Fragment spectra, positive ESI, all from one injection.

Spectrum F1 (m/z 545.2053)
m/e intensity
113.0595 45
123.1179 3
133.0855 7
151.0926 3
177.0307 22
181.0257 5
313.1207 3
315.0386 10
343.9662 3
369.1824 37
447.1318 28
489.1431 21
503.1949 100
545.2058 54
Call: Mass differences fit C2H2O to 503.1949, C4H8 to 489.1431. By mass alone: 113.0595 C6H9O2+. Retention time: 523 s.

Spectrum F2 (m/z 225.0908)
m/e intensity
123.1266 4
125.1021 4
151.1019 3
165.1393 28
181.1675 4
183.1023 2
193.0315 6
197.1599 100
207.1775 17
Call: The ion is C15H13O2+. A better scan would help confirm this. Some main peaks are unassigned, so the spectrum may be mixed. Retention time: 513 s.

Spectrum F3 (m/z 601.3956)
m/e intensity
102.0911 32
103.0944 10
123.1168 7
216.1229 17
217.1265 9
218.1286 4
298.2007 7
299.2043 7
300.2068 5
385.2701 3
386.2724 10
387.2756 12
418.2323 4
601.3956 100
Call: By mass alone: 123.1168 C9H15+, 102.0911 C5H12NO+. Retention time: 519 s.

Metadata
Source: Papio anubis
Mass spectrometer: LTQ Orbitrap Velos (Thermo Scientific)
Sample: material: fetal cardiac tissue
Project: MetaboLights MTBLS426 - GNPS Sexual dimorphism in the fetal cardiac response to maternal nutrient restriction.
Repository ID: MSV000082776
